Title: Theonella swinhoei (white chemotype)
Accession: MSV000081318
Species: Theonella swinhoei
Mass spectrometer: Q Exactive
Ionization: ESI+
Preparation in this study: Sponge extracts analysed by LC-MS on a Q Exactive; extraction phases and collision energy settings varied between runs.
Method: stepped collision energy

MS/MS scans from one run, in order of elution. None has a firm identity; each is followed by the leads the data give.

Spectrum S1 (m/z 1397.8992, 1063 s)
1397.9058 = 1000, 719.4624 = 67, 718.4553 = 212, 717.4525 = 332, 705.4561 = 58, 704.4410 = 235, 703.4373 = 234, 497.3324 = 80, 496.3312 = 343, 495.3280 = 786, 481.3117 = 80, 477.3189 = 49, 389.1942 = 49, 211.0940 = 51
[M+Na]+ of C77H130O20; a weak lead is swinholide B, COC1CC(C)OC(CCC(C)C(O)C(C)C2OC(=O)C=CC(C)=CCC(O)CC3C=CCC(CC(OC)C(C)C(O)CC(O)C(C)C(C(C)C(O)C(C)CCC4CC(OC)CC(C)O4)OC(=O)C=CC(C)=CCC(O)CC4C=CCC(CC(OC)CC(O)CC(O)C2C)O4)O3)C1 or something close to it. Estimated probability 0.51.
Peak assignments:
  1397.9058 precursor
  389.1942 C20H30NaO6+
  211.0940 C9H16NaO4+

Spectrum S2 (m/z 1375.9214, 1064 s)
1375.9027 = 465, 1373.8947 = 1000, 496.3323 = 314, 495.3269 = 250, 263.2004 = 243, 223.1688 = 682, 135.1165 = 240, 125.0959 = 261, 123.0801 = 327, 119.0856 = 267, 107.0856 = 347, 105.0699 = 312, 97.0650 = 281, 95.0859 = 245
Ion formula probably C77H131O20+. Estimated probability 0.83.
Peak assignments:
  119.0856 C9H11+
  107.0856 C8H11+
  105.0699 C8H9+
  97.0650 C6H9O+
  95.0859 C7H11+

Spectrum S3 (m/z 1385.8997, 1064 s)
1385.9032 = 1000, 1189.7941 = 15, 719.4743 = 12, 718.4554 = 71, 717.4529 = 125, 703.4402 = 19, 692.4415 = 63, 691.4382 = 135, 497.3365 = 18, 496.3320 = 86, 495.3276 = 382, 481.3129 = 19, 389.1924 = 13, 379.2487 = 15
Ion formula probably C76H130NaO20+. This scan alone may not settle the call.

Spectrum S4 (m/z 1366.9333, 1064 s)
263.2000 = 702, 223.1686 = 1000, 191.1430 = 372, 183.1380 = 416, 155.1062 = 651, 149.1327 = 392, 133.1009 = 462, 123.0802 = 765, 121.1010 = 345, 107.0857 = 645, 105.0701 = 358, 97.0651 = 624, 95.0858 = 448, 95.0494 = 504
Fragments with one fitting formula: 107.0857 C8H11+, 105.0701 C8H9+, 97.0651 C6H9O+, 95.0858 C7H11+, 95.0494 C6H7O+.

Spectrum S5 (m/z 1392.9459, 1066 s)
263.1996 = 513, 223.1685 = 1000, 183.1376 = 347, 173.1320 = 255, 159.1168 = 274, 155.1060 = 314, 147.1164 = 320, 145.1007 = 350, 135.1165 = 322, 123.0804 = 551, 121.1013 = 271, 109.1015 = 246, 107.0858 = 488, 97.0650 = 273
Ion formula probably C77H134NO20+.

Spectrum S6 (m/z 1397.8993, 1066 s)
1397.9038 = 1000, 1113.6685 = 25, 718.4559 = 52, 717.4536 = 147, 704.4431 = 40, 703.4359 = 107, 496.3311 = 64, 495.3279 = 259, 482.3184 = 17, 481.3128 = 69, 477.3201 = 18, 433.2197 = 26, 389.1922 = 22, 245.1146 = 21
[M+Na]+ of C77H130O20; a weak lead is swinholide B, COC1CC(C)OC(CCC(C)C(O)C(C)C2OC(=O)C=CC(C)=CCC(O)CC3C=CCC(CC(OC)C(C)C(O)CC(O)C(C)C(C(C)C(O)C(C)CCC4CC(OC)CC(C)O4)OC(=O)C=CC(C)=CCC(O)CC4C=CCC(CC(OC)CC(O)CC(O)C2C)O4)O3)C1 or something close to it.

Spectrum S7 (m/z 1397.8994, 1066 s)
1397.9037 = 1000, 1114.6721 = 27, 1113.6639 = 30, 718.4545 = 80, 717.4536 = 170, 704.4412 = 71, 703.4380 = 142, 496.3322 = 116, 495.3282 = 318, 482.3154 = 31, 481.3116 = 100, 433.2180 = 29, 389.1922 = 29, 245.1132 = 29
[M+Na]+ of C77H130O20; a weak lead is swinholide B, COC1CC(C)OC(CCC(C)C(O)C(C)C2OC(=O)C=CC(C)=CCC(O)CC3C=CCC(CC(OC)C(C)C(O)CC(O)C(C)C(C(C)C(O)C(C)CCC4CC(OC)CC(C)O4)OC(=O)C=CC(C)=CCC(O)CC4C=CCC(CC(OC)CC(O)CC(O)C2C)O4)O3)C1 or something close to it. Estimated probability 0.51.
Peak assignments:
  1397.9037 precursor
  1113.6639 C58H97O20+
  433.2180 C31H29O2+
  389.1922 C29H25O+

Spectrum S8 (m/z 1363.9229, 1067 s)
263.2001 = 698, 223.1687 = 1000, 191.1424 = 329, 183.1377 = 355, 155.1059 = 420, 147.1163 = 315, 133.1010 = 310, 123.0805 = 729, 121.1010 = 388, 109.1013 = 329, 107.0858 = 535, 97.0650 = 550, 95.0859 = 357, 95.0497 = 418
Ion formula probably C76H131O20+. Estimated probability 0.75.
Peak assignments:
  109.1013 C8H13+
  107.0858 C8H11+
  97.0650 C6H9O+
  95.0859 C7H11+
  95.0497 C6H7O+

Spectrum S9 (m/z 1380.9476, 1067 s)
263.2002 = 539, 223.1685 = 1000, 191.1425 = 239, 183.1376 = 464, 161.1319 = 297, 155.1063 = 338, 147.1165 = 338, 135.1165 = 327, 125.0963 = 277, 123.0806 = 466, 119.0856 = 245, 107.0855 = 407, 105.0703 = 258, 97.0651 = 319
Ion formula probably C76H134NO20+. Estimated probability 0.78.
Peak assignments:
  119.0856 C9H11+
  107.0855 C8H11+
  105.0703 C8H9+
  97.0651 C6H9O+

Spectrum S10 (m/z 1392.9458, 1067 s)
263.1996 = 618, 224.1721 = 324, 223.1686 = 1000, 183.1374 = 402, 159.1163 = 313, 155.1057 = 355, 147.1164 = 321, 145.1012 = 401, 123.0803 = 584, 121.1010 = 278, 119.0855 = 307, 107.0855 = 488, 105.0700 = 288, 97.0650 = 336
Ion formula probably C77H134NO20+. This ion alone may not settle the call.

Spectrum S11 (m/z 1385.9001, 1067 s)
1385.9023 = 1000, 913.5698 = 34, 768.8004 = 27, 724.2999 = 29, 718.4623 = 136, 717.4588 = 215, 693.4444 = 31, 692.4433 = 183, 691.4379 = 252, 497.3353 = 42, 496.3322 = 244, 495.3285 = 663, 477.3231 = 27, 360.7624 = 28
Ion formula probably C76H130NaO20+. Estimated probability 0.56.
Peak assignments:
  1385.9023 precursor
  477.3231 C28H45O6+

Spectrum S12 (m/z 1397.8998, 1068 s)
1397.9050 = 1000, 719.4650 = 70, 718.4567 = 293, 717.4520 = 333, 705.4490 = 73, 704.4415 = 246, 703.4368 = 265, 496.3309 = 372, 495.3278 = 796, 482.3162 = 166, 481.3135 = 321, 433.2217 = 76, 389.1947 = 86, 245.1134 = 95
[M+Na]+ of C77H130O20; a weak lead is swinholide B, COC1CC(C)OC(CCC(C)C(O)C(C)C2OC(=O)C=CC(C)=CCC(O)CC3C=CCC(CC(OC)C(C)C(O)CC(O)C(C)C(C(C)C(O)C(C)CCC4CC(OC)CC(C)O4)OC(=O)C=CC(C)=CCC(O)CC4C=CCC(CC(OC)CC(O)CC(O)C2C)O4)O3)C1 or something close to it.

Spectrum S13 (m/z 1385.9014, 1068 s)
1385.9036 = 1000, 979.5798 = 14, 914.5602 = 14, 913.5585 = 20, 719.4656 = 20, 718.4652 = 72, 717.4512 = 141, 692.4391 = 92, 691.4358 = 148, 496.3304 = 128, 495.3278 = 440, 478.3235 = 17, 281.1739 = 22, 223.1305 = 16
Ion formula probably C76H130NaO20+.

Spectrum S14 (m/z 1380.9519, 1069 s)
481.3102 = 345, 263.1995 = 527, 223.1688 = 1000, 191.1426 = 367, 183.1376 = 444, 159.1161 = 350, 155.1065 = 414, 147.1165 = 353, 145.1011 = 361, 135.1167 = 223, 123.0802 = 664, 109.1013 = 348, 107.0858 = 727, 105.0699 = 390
Ion formula probably C76H134NO20+. Estimated probability 0.78.
Peak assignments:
  481.3102 C34H41O2+
  109.1013 C8H13+
  107.0858 C8H11+
  105.0699 C8H9+

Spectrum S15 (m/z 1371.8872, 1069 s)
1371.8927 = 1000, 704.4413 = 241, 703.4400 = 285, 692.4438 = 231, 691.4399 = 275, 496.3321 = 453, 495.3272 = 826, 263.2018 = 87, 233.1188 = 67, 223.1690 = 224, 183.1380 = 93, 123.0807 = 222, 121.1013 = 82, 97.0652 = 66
Fragments with one fitting formula: 97.0652 C6H9O+.

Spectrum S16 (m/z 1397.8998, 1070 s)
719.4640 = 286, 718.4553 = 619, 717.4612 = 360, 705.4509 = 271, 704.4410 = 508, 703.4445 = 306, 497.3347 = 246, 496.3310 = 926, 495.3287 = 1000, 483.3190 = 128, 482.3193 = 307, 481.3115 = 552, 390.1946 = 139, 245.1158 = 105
[M+Na]+ of C77H130O20; a weak lead is swinholide B, COC1CC(C)OC(CCC(C)C(O)C(C)C2OC(=O)C=CC(C)=CCC(O)CC3C=CCC(CC(OC)C(C)C(O)CC(O)C(C)C(C(C)C(O)C(C)CCC4CC(OC)CC(C)O4)OC(=O)C=CC(C)=CCC(O)CC4C=CCC(CC(OC)CC(O)CC(O)C2C)O4)O3)C1 or something close to it. Estimated probability 0.51.
Peak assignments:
  496.3310 C33H45NaO2+•
  483.3190 C23H47O10+
  245.1158 C13H18NaO3+

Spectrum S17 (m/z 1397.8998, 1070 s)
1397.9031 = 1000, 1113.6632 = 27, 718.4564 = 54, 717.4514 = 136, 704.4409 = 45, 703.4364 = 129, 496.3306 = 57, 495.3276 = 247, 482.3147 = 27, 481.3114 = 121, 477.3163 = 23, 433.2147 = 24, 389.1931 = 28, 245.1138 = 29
[M+Na]+ of C77H130O20; a weak lead is swinholide B, COC1CC(C)OC(CCC(C)C(O)C(C)C2OC(=O)C=CC(C)=CCC(O)CC3C=CCC(CC(OC)C(C)C(O)CC(O)C(C)C(C(C)C(O)C(C)CCC4CC(OC)CC(C)O4)OC(=O)C=CC(C)=CCC(O)CC4C=CCC(CC(OC)CC(O)CC(O)C2C)O4)O3)C1 or something close to it.

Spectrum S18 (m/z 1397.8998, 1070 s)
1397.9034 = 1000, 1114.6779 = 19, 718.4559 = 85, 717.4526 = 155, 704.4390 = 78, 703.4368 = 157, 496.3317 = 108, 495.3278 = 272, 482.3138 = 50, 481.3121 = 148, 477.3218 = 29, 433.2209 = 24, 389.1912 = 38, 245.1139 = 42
[M+Na]+ of C77H130O20; a weak lead is swinholide B, COC1CC(C)OC(CCC(C)C(O)C(C)C2OC(=O)C=CC(C)=CCC(O)CC3C=CCC(CC(OC)C(C)C(O)CC(O)C(C)C(C(C)C(O)C(C)CCC4CC(OC)CC(C)O4)OC(=O)C=CC(C)=CCC(O)CC4C=CCC(CC(OC)CC(O)CC(O)C2C)O4)O3)C1 or something close to it. Estimated probability 0.51.
Peak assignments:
  1397.9034 precursor
  481.3121 C34H41O2+
  433.2209 C22H34NaO7+
  389.1912 C29H25O+

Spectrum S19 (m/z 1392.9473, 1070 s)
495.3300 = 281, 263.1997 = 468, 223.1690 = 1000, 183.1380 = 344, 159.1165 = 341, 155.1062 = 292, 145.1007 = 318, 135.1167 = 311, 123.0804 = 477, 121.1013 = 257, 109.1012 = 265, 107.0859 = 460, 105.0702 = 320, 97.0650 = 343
Ion formula probably C77H134NO20+. Estimated probability 0.78.
Peak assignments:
  109.1012 C8H13+
  107.0859 C8H11+
  105.0702 C8H9+
  97.0650 C6H9O+

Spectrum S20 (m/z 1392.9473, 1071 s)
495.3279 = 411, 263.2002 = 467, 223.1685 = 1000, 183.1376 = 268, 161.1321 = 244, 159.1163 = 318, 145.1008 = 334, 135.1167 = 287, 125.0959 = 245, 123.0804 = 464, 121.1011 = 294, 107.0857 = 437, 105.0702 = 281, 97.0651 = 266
C77H134NO20+; most likely C77H130O20 as [M+NH4]+. No structure assigned. Estimated probability 0.76.
Chance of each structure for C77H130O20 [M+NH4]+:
  0.07 COC1CC(C)OC(CCC(C)C(O)C(C)C2CC(O)CC(O)C(C)C(OC)CC3CC=CC(CC(O)CC=C(C)C=CC(=O)OC(C(C)CCC4CC(OC)CC(C)O4)C(C)C(O)C(C)C(O)CC(O)C(C)C(OC)CC4CC=CC(CC(O)CC=C(C)C=CC(=O)O2)O4)O3)C1
  0.04 swinholide G, COC1CC(C)OC(CCC(C)C(O)C(C)C2CC(O)CC(O)C(C)C(OC)CC3CC=CC(CC(O)CC=C(C)C=CC(=O)OC(C(C)C(O)C(C)CCC4CC(OC)CC(C)O4)C(C)C(O)CC(O)C(C)C(OC)CC4CC=CC(CC(O)CC=C(C)C=CC(=O)O2)O4)O3)C1
  0.89 not listed
Peak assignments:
  107.0857 C8H11+
  105.0702 C8H9+
  97.0651 C6H9O+

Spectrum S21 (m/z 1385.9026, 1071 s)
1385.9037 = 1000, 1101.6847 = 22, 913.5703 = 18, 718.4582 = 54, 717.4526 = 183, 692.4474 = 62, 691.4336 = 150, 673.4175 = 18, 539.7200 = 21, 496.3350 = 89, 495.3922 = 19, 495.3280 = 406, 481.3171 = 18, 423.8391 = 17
Ion formula probably C76H130NaO20+. Estimated probability 0.56.
Peak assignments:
  1385.9037 precursor
  495.3922 C26H55O8+

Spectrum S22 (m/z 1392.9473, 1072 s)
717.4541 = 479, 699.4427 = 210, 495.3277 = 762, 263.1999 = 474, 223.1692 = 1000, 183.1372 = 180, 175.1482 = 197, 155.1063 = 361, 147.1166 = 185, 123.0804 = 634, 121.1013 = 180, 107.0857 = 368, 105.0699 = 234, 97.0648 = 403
C77H134NO20+; most likely C77H130O20 as [M+NH4]+. No structure assigned. This scan alone may not settle the call. Estimated probability 0.72.
Peak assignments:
  107.0857 C8H11+
  105.0699 C8H9+
  97.0648 C6H9O+

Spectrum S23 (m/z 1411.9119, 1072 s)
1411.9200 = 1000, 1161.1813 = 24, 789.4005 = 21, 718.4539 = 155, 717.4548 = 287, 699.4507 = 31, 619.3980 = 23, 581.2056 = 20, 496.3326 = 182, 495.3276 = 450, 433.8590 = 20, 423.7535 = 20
Ion formula probably C78H132NaO20+. Estimated probability 0.57.

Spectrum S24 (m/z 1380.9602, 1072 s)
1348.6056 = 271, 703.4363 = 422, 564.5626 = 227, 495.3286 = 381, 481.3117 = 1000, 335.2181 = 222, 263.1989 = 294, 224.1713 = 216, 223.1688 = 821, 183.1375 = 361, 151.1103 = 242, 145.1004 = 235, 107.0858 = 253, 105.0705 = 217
Fragments with one fitting formula: 107.0858 C8H11+, 105.0705 C8H9+.

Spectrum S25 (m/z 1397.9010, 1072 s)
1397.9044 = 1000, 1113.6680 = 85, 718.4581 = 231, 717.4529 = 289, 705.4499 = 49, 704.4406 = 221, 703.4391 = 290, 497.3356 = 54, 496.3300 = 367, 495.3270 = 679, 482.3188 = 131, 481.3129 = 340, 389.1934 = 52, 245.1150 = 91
[M+Na]+ of C77H130O20; a weak lead is swinholide B, COC1CC(C)OC(CCC(C)C(O)C(C)C2OC(=O)C=CC(C)=CCC(O)CC3C=CCC(CC(OC)C(C)C(O)CC(O)C(C)C(C(C)C(O)C(C)CCC4CC(OC)CC(C)O4)OC(=O)C=CC(C)=CCC(O)CC4C=CCC(CC(OC)CC(O)CC(O)C2C)O4)O3)C1 or something close to it.

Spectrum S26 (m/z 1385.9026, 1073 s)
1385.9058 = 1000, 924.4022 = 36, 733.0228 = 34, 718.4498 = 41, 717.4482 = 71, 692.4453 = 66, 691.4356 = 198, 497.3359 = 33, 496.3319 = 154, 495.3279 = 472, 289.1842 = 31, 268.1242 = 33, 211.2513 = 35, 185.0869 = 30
Ion formula probably C76H130NaO20+.

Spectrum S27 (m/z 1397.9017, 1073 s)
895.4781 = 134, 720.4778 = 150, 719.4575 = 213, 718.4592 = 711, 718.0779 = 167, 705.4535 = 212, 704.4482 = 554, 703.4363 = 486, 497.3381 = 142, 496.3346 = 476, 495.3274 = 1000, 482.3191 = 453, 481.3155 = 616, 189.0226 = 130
[M+Na]+ of C77H130O20; a weak lead is swinholide B, COC1CC(C)OC(CCC(C)C(O)C(C)C2OC(=O)C=CC(C)=CCC(O)CC3C=CCC(CC(OC)C(C)C(O)CC(O)C(C)C(C(C)C(O)C(C)CCC4CC(OC)CC(C)O4)OC(=O)C=CC(C)=CCC(O)CC4C=CCC(CC(OC)CC(O)CC(O)C2C)O4)O3)C1 or something close to it.

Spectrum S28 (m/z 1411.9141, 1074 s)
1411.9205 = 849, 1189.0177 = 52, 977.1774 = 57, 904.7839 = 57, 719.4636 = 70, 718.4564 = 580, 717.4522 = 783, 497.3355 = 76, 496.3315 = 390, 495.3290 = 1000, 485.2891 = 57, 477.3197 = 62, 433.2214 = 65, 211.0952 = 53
Ion formula probably C78H132NaO20+. Estimated probability 0.78.
Peak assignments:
  1411.9205 precursor
  485.2891 C27H42NaO6+
  477.3197 C26H46NaO6+
  433.2214 C22H34NaO7+
  211.0952 C9H16NaO4+

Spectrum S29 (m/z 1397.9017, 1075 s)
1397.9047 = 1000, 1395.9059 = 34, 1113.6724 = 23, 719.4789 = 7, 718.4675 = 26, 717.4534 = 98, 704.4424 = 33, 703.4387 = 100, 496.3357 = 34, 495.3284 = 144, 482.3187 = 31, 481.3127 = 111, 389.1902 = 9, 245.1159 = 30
Ion formula probably C77H130NaO20+. Estimated probability 0.70.
Chance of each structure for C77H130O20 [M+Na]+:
  0.19 COC1CC(C)OC(CCC(C)C(O)C(C)C2CC(O)CC(O)C(C)C(OC)CC3CC=CC(CC(O)CC=C(C)C=CC(=O)OC(C(C)CCC4CC(OC)CC(C)O4)C(C)C(O)C(C)C(O)CC(O)C(C)C(OC)CC4CC=CC(CC(O)CC=C(C)C=CC(=O)O2)O4)O3)C1
  0.11 swinholide G, COC1CC(C)OC(CCC(C)C(O)C(C)C2CC(O)CC(O)C(C)C(OC)CC3CC=CC(CC(O)CC=C(C)C=CC(=O)OC(C(C)C(O)C(C)CCC4CC(OC)CC(C)O4)C(C)C(O)CC(O)C(C)C(OC)CC4CC=CC(CC(O)CC=C(C)C=CC(=O)O2)O4)O3)C1
  0.11 swinholide B, COC1CC(C)OC(CCC(C)C(O)C(C)C2OC(=O)C=CC(C)=CCC(O)CC3C=CCC(CC(OC)C(C)C(O)CC(O)C(C)C(C(C)C(O)C(C)CCC4CC(OC)CC(C)O4)OC(=O)C=CC(C)=CCC(O)CC4C=CCC(CC(OC)CC(O)CC(O)C2C)O4)O3)C1
  0.08 Swinholide C/G, COC1CC(C)OC(CCC(C)C(O)C(C)C2OC(=O)C=CC(C)=CCC(O)CC3C=CCC(CC(OC)C(C)C(O)CC(O)C(C)C(C(C)C(O)C(C)CCC4CC(O)CC(C)O4)OC(=O)C=CC(C)=CCC(O)CC4C=CCC(CC(OC)C(C)C(O)CC(O)C2C)O4)O3)C1
  0.04 swinholide D, COC1CC(C)OC(CCC(C)C(O)C(C)C2OC(=O)C=CC(C)=CCC(O)CC3C=CCC(CC(OC)C(C)C(O)CC(O)C(C)C(C(C)C(O)C(C)CCC4CC(OC)CC(C)O4)OC(=O)C=CC(C)=CCC(O)CC4C=CCC(CC(O)C(C)C(O)CC(O)C2C)O4)O3)C1
  0.47 not listed
Peak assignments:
  1397.9047 precursor
  496.3357 C35H44O2+•
  481.3127 C34H41O2+
  245.1159 C13H18NaO3+
